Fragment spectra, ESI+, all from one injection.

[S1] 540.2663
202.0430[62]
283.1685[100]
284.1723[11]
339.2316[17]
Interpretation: Candidate ion formulas, none certain: C27H39N3NaO7+, score 0.10. tR 588 s.

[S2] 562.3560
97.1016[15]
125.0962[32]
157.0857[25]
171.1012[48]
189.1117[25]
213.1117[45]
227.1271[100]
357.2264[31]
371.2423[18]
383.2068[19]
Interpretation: Tentative composition C28H52NO10+. tR 588 s.
Peak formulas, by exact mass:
- 371.2423 C20H35O6+
- 357.2264 C19H33O6+
- 227.1271 C12H19O4+
- 213.1117 C11H17O4+
- 189.1117 C9H17O4+
- 171.1012 C9H15O3+
- 157.0857 C8H13O3+
- 125.0962 C8H13O+
- 97.1016 C7H13+

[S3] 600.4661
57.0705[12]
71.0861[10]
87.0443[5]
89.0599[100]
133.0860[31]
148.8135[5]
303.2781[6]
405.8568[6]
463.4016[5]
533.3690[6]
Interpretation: Likely Polidocanol, CCCCCCCCCCCCOCCOCCOCCOCCOCCOCCOCCOCCOCCO or a close isomer (C30H62O10, [M+NH4]+). Class: Organooxygen compounds. tR 599 s.
Candidates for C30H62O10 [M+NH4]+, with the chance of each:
- 84% Polidocanol, CCCCCCCCCCCCOCCOCCOCCOCCOCCOCCOCCOCCOCCO
- 16% none of these
Peak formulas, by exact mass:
- 133.0860 C6H13O3+
- 89.0599 C4H9O2+
- 87.0443 C4H7O2+
- 71.0861 C5H11+
- 57.0705 C4H9+

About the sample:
Listed for the study as a whole: Bacteria, Fungi
Instrument: Q Exactive Plus
Material: building material coupon swab
Setting: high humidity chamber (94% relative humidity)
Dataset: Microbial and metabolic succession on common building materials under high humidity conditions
Tags: metabolomics, built environment
